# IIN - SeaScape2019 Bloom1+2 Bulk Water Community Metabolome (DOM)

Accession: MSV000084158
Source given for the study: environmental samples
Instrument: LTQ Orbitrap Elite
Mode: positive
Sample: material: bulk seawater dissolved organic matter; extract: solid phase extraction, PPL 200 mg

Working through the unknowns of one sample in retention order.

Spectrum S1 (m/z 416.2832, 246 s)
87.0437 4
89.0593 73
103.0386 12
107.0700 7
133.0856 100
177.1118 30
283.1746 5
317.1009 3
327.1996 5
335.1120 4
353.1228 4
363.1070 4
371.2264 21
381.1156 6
Likely formula C18H38O9 ([M+NH4]+, ion C18H42NO9+). Likely class: Organooxygen compounds.
Peaks:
89.0593 C4H9O2+
103.0386 C4H7O3+
107.0700 C4H11O3+
133.0856 C6H13O3+
177.1118 C8H17O4+
283.1746 C12H27O7+
327.1996 C14H31O8+ loss of C4H11NO
371.2264 C16H35O9+ loss of C2H7N
Ranked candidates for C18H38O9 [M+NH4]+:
3,6,9,12,15,18,21,24-octaoxahexacosan-1-ol, CCOCCOCCOCCOCCOCCOCCOCCOCCO, p=0.41
not listed, p=0.59

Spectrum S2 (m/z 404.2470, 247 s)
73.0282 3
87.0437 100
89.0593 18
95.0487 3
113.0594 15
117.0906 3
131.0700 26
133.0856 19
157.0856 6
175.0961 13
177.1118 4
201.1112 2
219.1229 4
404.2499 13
Small ions: 157.0856 C8H13O3+, 133.0856 C6H13O3+, 131.0700 C6H11O3+, 113.0594 C6H9O2+, 89.0593 C4H9O2+, 87.0437 C4H7O2+. Possible markers: 133.0856 (polyethylene glycol unit), 89.0593 (polyethylene glycol unit). Formula: undetermined. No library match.

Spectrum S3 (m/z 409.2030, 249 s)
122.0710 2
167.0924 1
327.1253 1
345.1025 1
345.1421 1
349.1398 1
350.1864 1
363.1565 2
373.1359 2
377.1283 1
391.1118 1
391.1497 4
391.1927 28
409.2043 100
Neutral losses: H2O to 391.1927. Small ions: 122.0710 C6H8N3+. Formula: undetermined. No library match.

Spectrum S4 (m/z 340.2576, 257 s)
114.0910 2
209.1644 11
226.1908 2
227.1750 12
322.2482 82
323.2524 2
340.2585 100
[M+H]+ of C18H33N3O3, probably O=C1CCCCCNC(=O)CCCCCNC(=O)CCCCCN1.
Peaks:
209.1644 C12H21N2O+
227.1750 C12H23N2O2+
322.2482 C18H32N3O2+ loss of H2O
340.2585 precursor
Ranked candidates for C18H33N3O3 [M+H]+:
O=C1CCCCCNC(=O)CCCCCNC(=O)CCCCCN1, p=0.75
not listed, p=0.25

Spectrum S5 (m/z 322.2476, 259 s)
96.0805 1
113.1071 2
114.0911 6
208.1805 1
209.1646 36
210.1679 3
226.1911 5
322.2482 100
Best ion formula, uncertain: C18H32N3O2+.
Peaks:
113.1071 C6H13N2+
114.0911 C6H12NO+
209.1646 C12H21N2O+
226.1911 C12H24N3O+ loss of C6H8O
322.2482 precursor

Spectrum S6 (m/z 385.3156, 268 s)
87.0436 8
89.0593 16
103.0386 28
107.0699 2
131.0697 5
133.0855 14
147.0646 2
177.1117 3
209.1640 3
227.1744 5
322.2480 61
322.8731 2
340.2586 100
Neutral losses: C2H7N to 340.2586. Small ions: 133.0855 C6H13O3+, 131.0697 C6H11O3+, 103.0386 C4H7O3+, 89.0593 C4H9O2+, 87.0436 C4H7O2+. Possible markers: 89.0593 (polyethylene glycol unit). Formula: undetermined. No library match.

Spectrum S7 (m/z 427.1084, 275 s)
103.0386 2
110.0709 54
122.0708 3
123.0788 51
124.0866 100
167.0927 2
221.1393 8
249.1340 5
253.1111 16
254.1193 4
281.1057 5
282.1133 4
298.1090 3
Small ions: 124.0866 C6H10N3+, 110.0709 C5H8N3+. Possible markers: 110.0709 (histidine immonium). Formula candidates: C17H23N4O5S2+ 0.41. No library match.

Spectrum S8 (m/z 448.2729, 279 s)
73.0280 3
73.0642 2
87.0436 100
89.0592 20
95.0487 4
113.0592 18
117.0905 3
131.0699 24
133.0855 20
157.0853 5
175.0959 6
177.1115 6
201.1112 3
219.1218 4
Best ion formula, uncertain: C18H42NO11+.
Peaks:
87.0436 C4H7O2+
89.0592 C4H9O2+
113.0592 C6H9O2+
131.0699 C6H11O3+
133.0855 C6H13O3+
157.0853 C8H13O3+
175.0959 C8H15O4+
177.1115 C8H17O4+

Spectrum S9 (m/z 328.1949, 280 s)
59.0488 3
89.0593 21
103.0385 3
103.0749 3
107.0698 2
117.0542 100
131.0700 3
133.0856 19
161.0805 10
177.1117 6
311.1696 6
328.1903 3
[M+NH4]+ of C13H26O8, probably COC(=O)COCCOCCOCCOCCOCCO. Likely class: Carboxylic acids and derivatives.
Peaks:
89.0593 C4H9O2+
117.0542 C5H9O3+
133.0856 C6H13O3+
161.0805 C7H13O4+
177.1117 C8H17O4+
311.1696 C13H27O8+ loss of NH3
Ranked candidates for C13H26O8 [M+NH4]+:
COC(=O)COCCOCCOCCOCCOCCO, p=0.73
not listed, p=0.27

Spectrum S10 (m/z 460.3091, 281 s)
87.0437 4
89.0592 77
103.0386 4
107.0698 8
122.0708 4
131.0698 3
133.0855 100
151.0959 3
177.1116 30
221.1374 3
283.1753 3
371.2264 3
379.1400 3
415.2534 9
[M+NH4]+ of C20H42O10; best candidate, uncertain: PEG-10EO, CCOCCOCCOCCOCCOCCOCCOCCOCCOCCO. Likely class: Organooxygen compounds.
Peaks:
87.0437 C4H7O2+
89.0592 C4H9O2+
103.0386 C4H7O3+
107.0698 C4H11O3+
133.0855 C6H13O3+
177.1116 C8H17O4+
415.2534 C18H39O10+ loss of C2H7N
Ranked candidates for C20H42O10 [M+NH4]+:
PEG-10EO, CCOCCOCCOCCOCCOCCOCCOCCOCCOCCO, p=0.53
not listed, p=0.47

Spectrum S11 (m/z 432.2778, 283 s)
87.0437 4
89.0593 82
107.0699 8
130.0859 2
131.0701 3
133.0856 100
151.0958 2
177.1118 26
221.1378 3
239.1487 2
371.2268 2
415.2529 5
[M+NH4]+ of C18H38O10, probably Nonaethylene glycol, OCCOCCOCCOCCOCCOCCOCCOCCOCCO. Likely class: Organooxygen compounds.
Peaks:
87.0437 C4H7O2+
89.0593 C4H9O2+
107.0699 C4H11O3+
133.0856 C6H13O3+
177.1118 C8H17O4+
415.2529 C18H39O10+ loss of NH3
Ranked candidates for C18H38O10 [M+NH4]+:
Nonaethylene glycol, OCCOCCOCCOCCOCCOCCOCCOCCOCCO, p=0.88
not listed, p=0.12

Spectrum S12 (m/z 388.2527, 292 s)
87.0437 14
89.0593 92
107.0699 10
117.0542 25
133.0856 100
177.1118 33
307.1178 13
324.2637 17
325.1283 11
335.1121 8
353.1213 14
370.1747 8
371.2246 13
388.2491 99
Small ions: 133.0856 C6H13O3+, 117.0542 C5H9O3+, 107.0699 C4H11O3+, 89.0593 C4H9O2+, 87.0437 C4H7O2+. Possible markers: 133.0856 (polyethylene glycol unit), 89.0593 (polyethylene glycol unit). Formula: undetermined. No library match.

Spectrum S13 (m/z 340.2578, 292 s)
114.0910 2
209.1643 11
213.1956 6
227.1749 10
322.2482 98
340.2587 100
[M+H]+ of C18H33N3O3, probably O=C1CCCCCNC(=O)CCCCCNC(=O)CCCCCN1. Likely class: Lactams.
Peaks:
209.1643 C12H21N2O+
213.1956 C12H25N2O+
227.1749 C12H23N2O2+
322.2482 C18H32N3O2+ loss of H2O
340.2587 precursor
Ranked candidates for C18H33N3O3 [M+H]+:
O=C1CCCCCNC(=O)CCCCCNC(=O)CCCCCN1, p=0.74
not listed, p=0.26

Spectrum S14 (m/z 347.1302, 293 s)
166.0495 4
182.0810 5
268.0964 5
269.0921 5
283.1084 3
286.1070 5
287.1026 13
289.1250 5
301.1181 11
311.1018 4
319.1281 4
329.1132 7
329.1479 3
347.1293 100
Reads as calcium adduct ion (CaC13H27N2O4S+).

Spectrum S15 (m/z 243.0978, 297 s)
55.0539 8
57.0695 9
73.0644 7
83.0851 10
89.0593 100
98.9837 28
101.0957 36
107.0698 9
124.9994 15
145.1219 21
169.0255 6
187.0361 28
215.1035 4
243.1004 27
[M+H]+ of C8H19O6P; best candidate, uncertain: 2-(2-butoxyethoxy)ethyl dihydrogen phosphate, CCCCOCCOCCOP(=O)(O)O.
Peaks:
55.0539 C4H7+
57.0695 C4H9+
73.0644 C4H9O+
83.0851 C6H11+
89.0593 C4H9O2+
98.9837 H4O4P+
101.0957 C6H13O+
107.0698 C4H11O3+
124.9994 C2H6O4P+
145.1219 C8H17O2+ loss of H3PO4
169.0255 C4H10O5P+ loss of C4H10O
187.0361 C4H12O6P+ loss of C4H8
215.1035 C7H20O5P+ loss of CO
243.1004 precursor
Ranked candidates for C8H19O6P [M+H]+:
2-(2-butoxyethoxy)ethyl dihydrogen phosphate, CCCCOCCOCCOP(=O)(O)O, p=0.67
not listed, p=0.33

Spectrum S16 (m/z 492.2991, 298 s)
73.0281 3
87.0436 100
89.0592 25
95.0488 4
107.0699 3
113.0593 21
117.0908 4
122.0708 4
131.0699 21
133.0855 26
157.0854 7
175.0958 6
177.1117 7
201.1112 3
[M+NH4]+ of C20H42O12; a weak lead is OCCOCCOCCOCCOCCOOCCOCCOCCOCCOCCO or something close to it. Likely class: Organooxygen compounds.
Peaks:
87.0436 C4H7O2+
89.0592 C4H9O2+
95.0488 C6H7O+
113.0593 C6H9O2+
117.0908 C6H13O2+
131.0699 C6H11O3+
133.0855 C6H13O3+
157.0854 C8H13O3+
175.0958 C8H15O4+
177.1117 C8H17O4+
Ranked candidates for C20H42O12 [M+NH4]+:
OCCOCCOCCOCCOCCOOCCOCCOCCOCCOCCO, p=0.20
not listed, p=0.80

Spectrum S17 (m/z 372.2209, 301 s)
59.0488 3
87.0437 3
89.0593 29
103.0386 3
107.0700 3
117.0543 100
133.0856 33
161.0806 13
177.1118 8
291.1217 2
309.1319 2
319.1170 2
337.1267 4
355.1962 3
[M+NH4]+ of C15H30O9, probably COC(=O)COCCOCCOCCOCCOCCOCCO. Likely class: Carboxylic acids and derivatives.
Peaks:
89.0593 C4H9O2+
117.0543 C5H9O3+
133.0856 C6H13O3+
161.0806 C7H13O4+
177.1118 C8H17O4+
Ranked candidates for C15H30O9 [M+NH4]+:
COC(=O)COCCOCCOCCOCCOCCOCCO, p=0.73
O=C(O)CCOCCOCCOCCOCCOCCOCCO, p=0.05
not listed, p=0.22

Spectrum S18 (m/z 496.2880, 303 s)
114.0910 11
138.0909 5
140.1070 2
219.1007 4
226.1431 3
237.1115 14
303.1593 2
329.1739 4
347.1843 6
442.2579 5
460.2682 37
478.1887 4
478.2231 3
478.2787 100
Likely formula C26H41NO8 ([M+H]+, ion C26H42NO8+).
Peaks:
114.0910 C6H12NO+
138.0909 C8H12NO+
237.1115 C13H17O4+
347.1843 C20H27O5+
442.2579 C26H36NO5+ loss of 3 H2O
460.2682 C26H38NO6+ loss of 2 H2O
478.2787 C26H40NO7+ loss of H2O

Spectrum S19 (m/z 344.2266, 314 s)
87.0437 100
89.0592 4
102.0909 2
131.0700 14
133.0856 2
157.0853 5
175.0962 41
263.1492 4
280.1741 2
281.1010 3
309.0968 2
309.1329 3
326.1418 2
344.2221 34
[M+NH4]+ of C14H30O8; best candidate, uncertain: heptaethylene glycol, OCCOCCOCCOCCOCCOCCOCCO.
Peaks:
87.0437 C4H7O2+
131.0700 C6H11O3+
157.0853 C8H13O3+
175.0962 C8H15O4+
Ranked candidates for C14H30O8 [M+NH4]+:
heptaethylene glycol, OCCOCCOCCOCCOCCOCCOCCO, p=0.68
not listed, p=0.32

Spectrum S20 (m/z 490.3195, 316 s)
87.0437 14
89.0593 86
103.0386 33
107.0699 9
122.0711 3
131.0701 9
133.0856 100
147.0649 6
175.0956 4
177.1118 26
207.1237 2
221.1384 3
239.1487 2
[M+NH4]+ of C21H44O11; best candidate, uncertain: COCCOCCOCCOCCOCCOCCOCCOCCOCCOCCO.
Peaks:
87.0437 C4H7O2+
89.0593 C4H9O2+
103.0386 C4H7O3+
107.0699 C4H11O3+
131.0701 C6H11O3+
133.0856 C6H13O3+
147.0649 C6H11O4+
177.1118 C8H17O4+
Ranked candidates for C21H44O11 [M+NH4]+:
COCCOCCOCCOCCOCCOCCOCCOCCOCCOCCO, p=0.53
not listed, p=0.47

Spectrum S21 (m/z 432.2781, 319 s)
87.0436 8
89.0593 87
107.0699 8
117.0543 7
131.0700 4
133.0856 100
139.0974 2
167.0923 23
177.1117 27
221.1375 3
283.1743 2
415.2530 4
[M+NH4]+ of C18H38O10, probably Nonaethylene glycol, OCCOCCOCCOCCOCCOCCOCCOCCOCCO. Likely class: Organooxygen compounds.
Peaks:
87.0436 C4H7O2+
89.0593 C4H9O2+
107.0699 C4H11O3+
117.0543 C5H9O3+
133.0856 C6H13O3+
177.1117 C8H17O4+
Ranked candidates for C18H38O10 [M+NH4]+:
Nonaethylene glycol, OCCOCCOCCOCCOCCOCCOCCOCCOCCO, p=0.86
not listed, p=0.14

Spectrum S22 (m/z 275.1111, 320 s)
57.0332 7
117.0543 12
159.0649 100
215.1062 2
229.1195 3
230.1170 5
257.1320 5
Best ion formula, uncertain: C12H19O7+.
Peaks:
57.0332 C3H5O+
117.0543 C5H9O3+
159.0649 C7H11O4+
Ranked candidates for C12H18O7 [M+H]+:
2,3-diacetyloxypropyl 4-oxopentanoate, CC(=O)CCC(=O)OCC(COC(C)=O)OC(C)=O, p=0.09
CC(=O)CCC(=O)OC(COC(C)=O)COC(C)=O (in silico), p=0.08
not listed, p=0.83

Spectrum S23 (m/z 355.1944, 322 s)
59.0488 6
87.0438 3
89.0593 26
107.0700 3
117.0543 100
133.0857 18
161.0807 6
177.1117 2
[M+H]+ of C15H30O9; best candidate, uncertain: COC(=O)COCCOCCOCCOCCOCCOCCO. Likely class: Carboxylic acids and derivatives.
Peaks:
59.0488 C3H7O+
89.0593 C4H9O2+
117.0543 C5H9O3+
133.0857 C6H13O3+
161.0807 C7H13O4+
Ranked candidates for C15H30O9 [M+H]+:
COC(=O)COCCOCCOCCOCCOCCOCCO, p=0.62
not listed, p=0.38

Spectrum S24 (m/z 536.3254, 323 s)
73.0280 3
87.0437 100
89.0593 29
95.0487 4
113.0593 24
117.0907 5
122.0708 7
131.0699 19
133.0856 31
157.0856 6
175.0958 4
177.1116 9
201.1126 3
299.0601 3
Likely formula C22H46O13 ([M+NH4]+, ion C22H50NO13+). Likely class: Organooxygen compounds.
Peaks:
87.0437 C4H7O2+
89.0593 C4H9O2+
113.0593 C6H9O2+
117.0907 C6H13O2+
131.0699 C6H11O3+
133.0856 C6H13O3+
157.0856 C8H13O3+
177.1116 C8H17O4+

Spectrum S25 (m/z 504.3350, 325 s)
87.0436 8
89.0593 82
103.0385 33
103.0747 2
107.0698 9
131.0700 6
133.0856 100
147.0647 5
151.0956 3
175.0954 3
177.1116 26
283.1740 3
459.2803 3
Likely formula C22H46O11 ([M+NH4]+, ion C22H50NO11+). Likely class: Organooxygen compounds.
Peaks:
87.0436 C4H7O2+
89.0593 C4H9O2+
103.0385 C4H7O3+
107.0698 C4H11O3+
131.0700 C6H11O3+
133.0856 C6H13O3+
147.0647 C6H11O4+
177.1116 C8H17O4+
Ranked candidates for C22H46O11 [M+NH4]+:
CCOCCOCCOCCOCCOCCOCCOCCOCCOCCOCCO, p=0.30
not listed, p=0.70

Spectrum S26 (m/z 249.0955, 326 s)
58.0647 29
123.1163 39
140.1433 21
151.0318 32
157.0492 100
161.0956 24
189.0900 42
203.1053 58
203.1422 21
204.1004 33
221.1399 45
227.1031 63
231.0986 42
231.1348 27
Ion formula C10H17O7+; adduct and structure open. This scan alone may not settle the call.

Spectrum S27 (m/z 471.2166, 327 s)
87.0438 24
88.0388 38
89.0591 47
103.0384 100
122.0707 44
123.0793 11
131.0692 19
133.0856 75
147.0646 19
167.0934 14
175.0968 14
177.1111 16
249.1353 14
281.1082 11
Small ions: 147.0646 C6H11O4+, 133.0856 C6H13O3+, 122.0707 C6H8N3+, 103.0384 C4H7O3+, 89.0591 C4H9O2+, 88.0388 C3H6NO2+, 87.0438 C4H7O2+. Possible markers: 133.0856 (polyethylene glycol unit), 89.0591 (polyethylene glycol unit). Formula: undetermined. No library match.

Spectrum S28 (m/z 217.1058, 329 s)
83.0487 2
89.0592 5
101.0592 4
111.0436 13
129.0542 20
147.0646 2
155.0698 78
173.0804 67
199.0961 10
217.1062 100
[M+H]+ of C10H16O5; best candidate, uncertain: Lactone G (AA-DEG), O=C1CCCCC(=O)OCCOCCO1.
Peaks:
89.0592 C4H9O2+
101.0592 C5H9O2+
111.0436 C6H7O2+
129.0542 C6H9O3+ loss of C4H8O2
155.0698 C8H11O3+ loss of C2H6O2
173.0804 C8H13O4+ loss of C2H4O
199.0961 C10H15O4+ loss of H2O
217.1062 precursor
Ranked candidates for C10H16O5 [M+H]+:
Lactone G (AA-DEG), O=C1CCCCC(=O)OCCOCCO1, p=0.62
not listed, p=0.38

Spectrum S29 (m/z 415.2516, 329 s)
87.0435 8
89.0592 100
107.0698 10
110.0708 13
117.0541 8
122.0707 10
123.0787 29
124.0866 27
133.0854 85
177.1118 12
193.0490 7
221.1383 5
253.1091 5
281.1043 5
[M+H]+ of C18H38O10, probably Nonaethylene glycol, OCCOCCOCCOCCOCCOCCOCCOCCOCCO. Likely class: Organooxygen compounds.
Peaks:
87.0435 C4H7O2+
89.0592 C4H9O2+
107.0698 C4H11O3+
117.0541 C5H9O3+
133.0854 C6H13O3+
177.1118 C8H17O4+
193.0490 C10H9O4+
221.1383 C10H21O5+
Ranked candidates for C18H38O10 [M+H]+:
Nonaethylene glycol, OCCOCCOCCOCCOCCOCCOCCOCCOCCO, p=0.87
not listed, p=0.13
